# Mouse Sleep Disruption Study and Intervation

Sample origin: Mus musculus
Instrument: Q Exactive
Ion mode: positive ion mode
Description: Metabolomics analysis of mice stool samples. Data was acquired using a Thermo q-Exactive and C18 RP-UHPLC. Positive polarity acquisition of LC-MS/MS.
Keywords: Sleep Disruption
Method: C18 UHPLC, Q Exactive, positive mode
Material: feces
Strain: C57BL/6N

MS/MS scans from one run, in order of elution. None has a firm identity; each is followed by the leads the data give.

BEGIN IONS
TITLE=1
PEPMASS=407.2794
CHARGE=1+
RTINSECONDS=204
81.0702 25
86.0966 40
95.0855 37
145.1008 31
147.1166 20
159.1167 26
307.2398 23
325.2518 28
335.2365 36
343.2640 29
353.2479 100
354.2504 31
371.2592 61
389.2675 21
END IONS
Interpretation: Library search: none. Formula: undetermined. Precursor loses H2O to 389.2675, 2 H2O to 371.2592, 3 H2O to 353.2479, CH2O2 + H2O to 343.2640. Fragments with one fitting formula: 159.1167 C12H15+, 147.1166 C11H15+, 145.1008 C11H13+, 95.0855 C7H11+, 86.0966 C5H12N+, 81.0702 C6H9+.

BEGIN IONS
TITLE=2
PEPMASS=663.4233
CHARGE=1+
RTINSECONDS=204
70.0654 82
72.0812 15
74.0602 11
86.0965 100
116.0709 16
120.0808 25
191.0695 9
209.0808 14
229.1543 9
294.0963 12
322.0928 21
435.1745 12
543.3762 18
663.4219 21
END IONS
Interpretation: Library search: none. Formula: undetermined. Fragments with one fitting formula: 120.0808 C8H10N+, 116.0709 C5H10NO2+, 86.0965 C5H12N+, 74.0602 C3H8NO+, 72.0812 C4H10N+, 70.0654 C4H8N+.

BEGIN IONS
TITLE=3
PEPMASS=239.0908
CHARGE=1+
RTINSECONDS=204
69.0702 3
89.0598 8 C4H9O2+ (C8H6O3 lost)
91.0543 8 C7H7+ benzyl/tropylium
95.0858 3
109.1011 2
119.0493 23 C8H7O+ (C4H8O4 lost)
147.0441 27 C9H7O2+ coumaroyl acylium
148.0477 3
175.0391 75 C10H7O3+ (C2H8O2 lost)
176.0426 10
192.0415 4
207.0653 100 C11H11O4+ (CH4O lost)
208.0688 14
END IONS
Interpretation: Likely Methyl sinapate, COC(=O)C=Cc1cc(OC)c(O)c(OC)c1 (C12H14O5, [M+H]+). (p = 0.76).
Possible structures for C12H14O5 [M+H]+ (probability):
Methyl sinapate, COC(=O)C=Cc1cc(OC)c(O)c(OC)c1 0.76
methyl 5-hydroxy-4-methoxy-2-(1-methoxyethenyl)benzoate, C=C(OC)c1cc(OC)c(O)cc1C(=O)OC 0.07
none of these 0.17

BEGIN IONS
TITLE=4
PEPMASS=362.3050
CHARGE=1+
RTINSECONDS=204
57.0704 7 C4H9+
58.0656 8 C3H8N+
81.0701 11 C6H9+
86.0964 8 C5H12N+
91.0543 43 C7H7+
93.0698 8 C7H9+
95.0855 10 C7H11+
109.1010 11 C8H13+
123.1170 7 C9H15+
213.1271 8
231.1380 31
254.2477 12 C16H32NO+ (C7H8O lost)
270.2422 17 C16H32NO2+ (C7H8 lost)
362.3057 100 C23H40NO2+ precursor
END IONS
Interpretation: C23H40NO2+; most likely C23H40NO2 as [M]+. No structure assigned. Likely class: Benzene and substituted derivatives. (p = 0.80).
Possible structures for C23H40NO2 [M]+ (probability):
C[N+](C)(CCCCCCCCCCCCCC(=O)O)Cc1ccccc1 0.23
none of these 0.77

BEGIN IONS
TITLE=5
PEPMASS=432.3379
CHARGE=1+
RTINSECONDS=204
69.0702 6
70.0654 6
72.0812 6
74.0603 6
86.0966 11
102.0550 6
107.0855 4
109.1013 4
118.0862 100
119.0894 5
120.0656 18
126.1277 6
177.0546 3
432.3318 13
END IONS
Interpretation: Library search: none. Formula: undetermined. Fragments with one fitting formula: 126.1277 C8H16N+, 120.0656 C4H10NO3+, 118.0862 C5H12NO2+, 102.0550 C4H8NO2+, 86.0966 C5H12N+, 74.0603 C3H8NO+, 72.0812 C4H10N+, 70.0654 C4H8N+, 69.0702 C5H9+.

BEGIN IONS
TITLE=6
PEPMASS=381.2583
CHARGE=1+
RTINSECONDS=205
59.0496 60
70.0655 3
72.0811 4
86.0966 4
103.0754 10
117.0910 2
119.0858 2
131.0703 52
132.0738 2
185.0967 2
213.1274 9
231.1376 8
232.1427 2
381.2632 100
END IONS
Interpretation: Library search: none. Formula: undetermined. Fragments with one fitting formula: 86.0966 C5H12N+, 72.0811 C4H10N+, 70.0655 C4H8N+, 59.0496 C3H7O+.

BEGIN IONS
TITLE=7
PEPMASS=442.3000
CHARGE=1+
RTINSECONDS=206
59.0497 85 C3H7O+
84.0808 11
86.0964 6
103.0754 19 C5H11O2+
117.0548 5 C5H9O3+
117.0910 10 C6H13O2+
130.0862 7
131.0703 100 C6H11O3+
132.0737 6
177.0548 13 C10H9O3+
189.1123 6 C9H17O4+
257.2220 8
353.2472 5
371.2581 5
END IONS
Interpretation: Best ion formula, uncertain: C20H44NO9+. (p = 0.50)

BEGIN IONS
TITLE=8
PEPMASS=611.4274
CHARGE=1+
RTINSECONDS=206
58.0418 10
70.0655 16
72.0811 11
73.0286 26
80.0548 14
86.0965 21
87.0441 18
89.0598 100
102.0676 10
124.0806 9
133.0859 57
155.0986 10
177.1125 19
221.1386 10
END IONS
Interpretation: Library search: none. Formula: undetermined. Fragments with one fitting formula: 89.0598 C4H9O2+, 87.0441 C4H7O2+, 86.0965 C5H12N+, 73.0286 C3H5O2+, 72.0811 C4H10N+, 70.0655 C4H8N+.

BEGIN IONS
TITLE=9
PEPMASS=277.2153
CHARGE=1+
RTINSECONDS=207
67.0547 31 C5H7+
69.0702 27 C5H9+
72.0811 35
79.0544 27 C6H7+ (C12H22O2 lost)
81.0703 50 C6H9+ (C12H20O2 lost)
93.0700 69 C7H9+ (C11H20O2 lost)
95.0854 30 C7H11+ (C11H18O2 lost)
107.0852 52 C8H11+ (C10H18O2 lost)
109.1015 24 C8H13+ (C10H16O2 lost)
121.1014 65 C9H13+ (C9H16O2 lost)
135.1166 45 C10H15+ (C8H14O2 lost)
147.1172 23 C11H15+ (C7H14O2 lost)
157.0499 100
277.2155 98 C18H29O2+ precursor
END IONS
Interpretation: Ion formula C18H29O2+; adduct and structure open. (p = 1.00)

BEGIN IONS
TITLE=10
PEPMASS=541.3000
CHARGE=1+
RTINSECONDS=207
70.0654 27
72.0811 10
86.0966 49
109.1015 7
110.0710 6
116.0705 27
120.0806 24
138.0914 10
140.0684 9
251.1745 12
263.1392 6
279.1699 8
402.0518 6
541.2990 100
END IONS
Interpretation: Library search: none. Formula: undetermined. Fragments with one fitting formula: 120.0806 C8H10N+, 116.0705 C5H10NO2+, 109.1015 C8H13+, 86.0966 C5H12N+, 72.0811 C4H10N+, 70.0654 C4H8N+.

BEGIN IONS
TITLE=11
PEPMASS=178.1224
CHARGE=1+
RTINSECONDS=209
58.0656 20 C3H8N+ (C8H8O lost)
59.0735 2
89.0387 1
91.0542 11 C7H7+ (C4H9NO lost)
117.0335 7
119.0492 47 C8H7O+ (C3H9N lost)
120.0525 5
128.9508 1
145.0284 18
146.0317 3
147.0445 1
149.0596 3
178.1227 100 C11H16NO+ precursor
END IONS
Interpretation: C11H16NO+; most likely C11H16NO as [M]+. No structure assigned. A better scan would help confirm this. (p = 0.77).
Possible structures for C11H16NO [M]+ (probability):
(3-formylphenyl)methyl-trimethylazanium, C[N+](C)(C)Cc1cccc(C=O)c1 0.23
trimethyl(phenacyl)azanium, C[N+](C)(C)CC(=O)c1ccccc1 0.13
(2-formylphenyl)methyl-trimethylazanium, C[N+](C)(C)Cc1ccccc1C=O 0.08
(4-formylphenyl)methyl-trimethylazanium, C[N+](C)(C)Cc1ccc(C=O)cc1 0.03
none of these 0.53

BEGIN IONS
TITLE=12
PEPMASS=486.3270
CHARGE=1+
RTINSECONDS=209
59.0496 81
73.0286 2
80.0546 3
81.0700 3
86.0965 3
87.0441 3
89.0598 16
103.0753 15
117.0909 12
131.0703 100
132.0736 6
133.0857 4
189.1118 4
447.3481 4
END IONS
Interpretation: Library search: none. Candidate ion formulas, none certain: C22H48NO10+ (87% of fragment height). Fragments with one fitting formula: 89.0598 C4H9O2+, 59.0496 C3H7O+.

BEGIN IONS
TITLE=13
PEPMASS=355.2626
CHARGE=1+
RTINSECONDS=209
81.0701 30 C6H9+
93.0699 18 C7H9+
95.0853 23 C7H11+
105.0699 19 C8H9+
107.0853 22 C8H11+
109.1011 19 C8H13+
133.1011 20 C10H13+
145.1014 18 C11H13+
159.1167 38 C12H15+ (C12H20O2 lost)
213.1640 19 C16H21+ (C8H14O2 lost)
244.0946 18
259.1186 81
305.0697 88
355.2639 100 C24H35O2+ precursor
END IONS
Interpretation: Best ion formula, uncertain: C24H35O2+. (p = 0.76)

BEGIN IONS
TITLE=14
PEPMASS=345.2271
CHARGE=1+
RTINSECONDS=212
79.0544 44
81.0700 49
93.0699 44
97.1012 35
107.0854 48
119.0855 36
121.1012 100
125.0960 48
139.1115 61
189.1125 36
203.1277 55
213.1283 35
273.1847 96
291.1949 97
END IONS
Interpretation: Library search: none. Formula: undetermined. Precursor loses 3 H2O to 291.1949. Fragments with one fitting formula: 121.1012 C9H13+, 119.0855 C9H11+, 107.0854 C8H11+, 97.1012 C7H13+, 93.0699 C7H9+, 81.0700 C6H9+, 79.0544 C6H7+.

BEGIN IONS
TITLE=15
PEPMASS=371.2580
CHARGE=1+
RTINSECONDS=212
74.0239 38
81.0701 29 C6H9+
95.0855 54 C7H11+
119.0856 28 C9H11+
121.1012 29 C9H13+
133.1011 28 C10H13+
159.1171 31 C12H15+
211.1487 41 C16H19+ (C8H16O3 lost)
229.1583 36 C16H21O+ (C8H14O2 lost)
261.1852 27 C17H25O2+ (C7H10O lost)
335.2368 39 C24H31O+ (2 H2O lost)
339.1320 43
353.2477 95 C24H33O2+ (H2O lost)
371.2583 100 C24H35O3+ precursor
END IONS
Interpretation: C24H35O3+; most likely C24H38O5 as [M+H-2H2O]+. No structure assigned. Likely class: Steroids and steroid derivatives. (p = 0.73)

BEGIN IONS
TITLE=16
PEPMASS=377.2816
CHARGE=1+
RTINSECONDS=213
67.0546 21 C5H7+
70.0655 19 C4H8N+
72.0811 77 C4H10N+
81.0700 36 C6H9+
86.0965 20 C5H12N+
93.0699 26 C7H9+
95.0857 28 C7H11+
109.1012 29 C8H13+
121.1012 20 C9H13+
149.1325 19 C11H17+
281.1004 34
342.2436 37 C22H32NO2+ (H2O + NH3 lost)
359.2687 54 C22H35N2O2+ (H2O lost)
377.2801 100 C22H37N2O3+ precursor
END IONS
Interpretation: Best ion formula, uncertain: C22H37N2O3+. (p = 0.72)

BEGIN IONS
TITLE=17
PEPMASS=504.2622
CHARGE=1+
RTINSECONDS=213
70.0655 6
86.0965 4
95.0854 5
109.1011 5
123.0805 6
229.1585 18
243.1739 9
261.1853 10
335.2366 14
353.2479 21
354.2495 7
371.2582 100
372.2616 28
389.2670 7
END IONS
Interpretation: Ion formula C24H42NO8S+; adduct and structure open.

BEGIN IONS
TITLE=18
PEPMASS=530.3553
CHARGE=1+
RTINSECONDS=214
59.0496 86 C3H7O+
70.0655 4
72.0811 4
86.0965 9
89.0598 21 C4H9O2+
102.0673 4
103.0755 14 C5H11O2+
116.0705 4
117.0910 9 C6H13O2+
131.0703 100 C6H11O3+
132.0739 5
133.0859 12 C6H13O3+
142.9384 4
189.1121 6 C9H17O4+
END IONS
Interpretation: Best ion formula, uncertain: C24H52NO11+. (p = 0.61)

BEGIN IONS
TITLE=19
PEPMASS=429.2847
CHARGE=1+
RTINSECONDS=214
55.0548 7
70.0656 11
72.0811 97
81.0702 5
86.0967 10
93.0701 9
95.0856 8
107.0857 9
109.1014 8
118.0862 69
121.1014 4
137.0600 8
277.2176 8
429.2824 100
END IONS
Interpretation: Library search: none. Candidate ion formulas, none certain: C24H37N4O3+ (97% of fragment height). Fragments with one fitting formula: 118.0862 C5H12NO2+, 109.1014 C8H13+, 107.0857 C8H11+, 95.0856 C7H11+, 93.0701 C7H9+, 86.0967 C5H12N+, 72.0811 C4H10N+, 70.0656 C4H8N+, 55.0548 C4H7+.

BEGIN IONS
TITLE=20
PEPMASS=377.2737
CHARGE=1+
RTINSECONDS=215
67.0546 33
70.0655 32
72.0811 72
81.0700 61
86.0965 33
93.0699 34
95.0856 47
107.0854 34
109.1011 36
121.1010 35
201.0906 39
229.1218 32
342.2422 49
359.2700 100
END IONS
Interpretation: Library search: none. Formula: undetermined. Fragments with one fitting formula: 121.1010 C9H13+, 109.1011 C8H13+, 107.0854 C8H11+, 95.0856 C7H11+, 93.0699 C7H9+, 86.0965 C5H12N+, 81.0700 C6H9+, 72.0811 C4H10N+, 70.0655 C4H8N+, 67.0546 C5H7+.

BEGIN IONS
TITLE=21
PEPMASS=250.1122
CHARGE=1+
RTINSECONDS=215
69.0702 13 C5H9+ (C6H7N5S lost)
134.0459 3
165.0229 2
182.0495 100 C6H8N5S+ (C5H8 lost)
183.0533 7
194.0495 15 C7H8N5S+ (C4H8 lost)
250.1119 56 C11H16N5S+ precursor
END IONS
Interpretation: Tentatively N-(3-methylbut-2-enyl)-2-methylsulfanyl-7H-purin-6-amine, CSc1nc(NCC=C(C)C)c2[nH]cnc2n1 (C11H15N5S, [M+H]+). (p = 0.62).
Possible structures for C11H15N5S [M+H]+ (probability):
N-(3-methylbut-2-enyl)-2-methylsulfanyl-7H-purin-6-amine, CSc1nc(NCC=C(C)C)c2[nH]cnc2n1 0.62
none of these 0.38

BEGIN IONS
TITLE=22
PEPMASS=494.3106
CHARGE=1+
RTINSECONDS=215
67.0545 26 C5H7+
81.0700 34 C6H9+
136.0759 31 C8H10NO+
151.1120 25 C10H15O+
165.0547 36 C9H9O3+
182.0814 49 C9H12NO3+
245.1532 41 C16H21O2+
258.1848 34 C17H24NO+
277.2164 31 C18H29O2+
287.1637 70 C18H23O3+
304.1897 51 C18H26NO3+ (C9H18O4 lost)
312.1950 100 C17H28O5+•
330.2065 48 C20H28NO3+ (C7H16O4 lost)
376.2127 48 C21H30NO5+ (C6H14O2 lost)
END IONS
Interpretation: C27H44NO7+; most likely C27H43NO7 as [M+H]+. No structure assigned. (p = 0.87)

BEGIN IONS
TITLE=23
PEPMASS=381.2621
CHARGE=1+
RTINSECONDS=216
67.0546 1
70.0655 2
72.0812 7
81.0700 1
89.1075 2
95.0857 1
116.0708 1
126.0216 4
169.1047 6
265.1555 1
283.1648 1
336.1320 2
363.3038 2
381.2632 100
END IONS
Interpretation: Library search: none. Formula: undetermined. Fragments with one fitting formula: 116.0708 C5H10NO2+, 95.0857 C7H11+, 89.1075 C4H13N2+, 81.0700 C6H9+, 72.0812 C4H10N+, 70.0655 C4H8N+, 67.0546 C5H7+.

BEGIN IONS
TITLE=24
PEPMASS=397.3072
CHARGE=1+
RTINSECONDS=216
69.0702 20 C5H9+
70.0655 61 C4H8N+
72.0811 100 C4H10N+
81.0700 23 C6H9+
95.0855 27 C7H11+
131.0493 15 C9H7O+
344.2590 13 C22H34NO2+ (2 H2O + NH3 lost)
360.2715 21
361.2863 31 C22H37N2O2+ (2 H2O lost)
378.2342 14
379.2447 19
379.2959 43 C22H39N2O3+ (H2O lost)
380.2977 15
397.3068 71 C22H41N2O4+ precursor
END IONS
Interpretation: C22H41N2O4+; most likely C22H40N2O4 as [M+H]+. No structure assigned. (p = 0.80)

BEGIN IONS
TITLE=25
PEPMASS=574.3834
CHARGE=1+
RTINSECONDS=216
59.0497 82 C3H7O+
70.0654 6
86.0967 9
89.0598 17 C4H9O2+
103.0755 15 C5H11O2+
116.0705 5
117.0909 6 C6H13O2+
120.0805 2
131.0703 100 C6H11O3+
132.0735 5
133.0859 8 C6H13O3+
137.0598 2
189.1120 6 C9H17O4+
447.3469 3
END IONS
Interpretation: C26H56NO12+; most likely C26H52O12 as [M+NH4]+. No structure assigned. (p = 0.89).
Possible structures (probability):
COCCOCCOCCOCCOCCOCCOCCOCCOCCOCCC(=O)OC(C)(C)C as [M+NH4]+ 0.11
COCCOCCOCCOCCOCCOCCNCCOCCOCCOCCOCCOCCOC as [M+H]+ 0.05
CCCCOCCOCCOCCOCCOCCOCCOCCOCCOCCOCCC(=O)OC as [M+NH4]+ 0.05
none of these 0.79

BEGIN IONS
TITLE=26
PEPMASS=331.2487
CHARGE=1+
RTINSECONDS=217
67.0546 33 C5H7+
81.0701 48 C6H9+
93.0700 34 C7H9+
95.0856 54 C7H11+
107.0856 33 C8H11+
109.1012 30 C8H13+
121.1012 62 C9H13+
135.1169 57 C10H15+ (C8H20O5 lost)
149.0598 99 C9H9O2+ (C9H26O3 lost)
270.0525 27
277.2161 53 C18H29O2+ (3 H2O lost)
295.2263 22 C18H31O3+ (2 H2O lost)
315.0494 100
316.0563 45
END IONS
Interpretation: C18H35O5+; most likely C18H34O5 as [M+H]+. No structure assigned. (p = 0.98)

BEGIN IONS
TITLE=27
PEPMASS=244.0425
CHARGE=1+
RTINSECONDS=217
86.0965 4
123.1167 3
183.0683 3
201.0237 3
202.0320 16 C11H8NOS+ (C2H2O lost)
216.0480 100 C12H10NOS+ (CO lost)
217.0509 14
244.0426 84 C13H10NO2S+ precursor
END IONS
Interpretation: C13H10NO2S+; most likely C13H9NO2S as [M+H]+. No structure assigned. (p = 0.72)

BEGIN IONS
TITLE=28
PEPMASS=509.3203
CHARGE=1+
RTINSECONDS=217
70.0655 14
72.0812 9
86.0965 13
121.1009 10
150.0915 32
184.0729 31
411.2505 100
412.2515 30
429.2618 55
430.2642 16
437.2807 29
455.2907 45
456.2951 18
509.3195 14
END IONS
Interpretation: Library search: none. Candidate ion formulas, none certain: C27H45N2O7+ (86% of fragment height). If right, neutral C27H44N2O7, [M+H]+. Under C27H45N2O7+: main product ions: 455.2907 C27H39N2O4+, 437.2807 C27H37N2O3+, 150.0915 C9H12NO+, 121.1009 C9H13+, 86.0965 C5H12N+, 72.0812 C4H10N+, 70.0655 C4H8N+. Precursor loses 3 H2O to 455.2907.

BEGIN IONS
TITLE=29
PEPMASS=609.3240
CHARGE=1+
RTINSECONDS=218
70.0655 5 C4H8N+
86.0965 11 C5H12N+
124.0756 8 C7H10NO+
131.0807 3
164.0710 2
180.1020 100 C10H14NO2+
181.1054 13
182.0808 6 C9H12NO3+
303.1693 37 C17H23N2O3+
304.1729 10
484.2437 4 C26H34N3O6+ (C7H11NO lost)
END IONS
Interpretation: Best ion formula, uncertain: C33H45N4O7+. (p = 0.52)
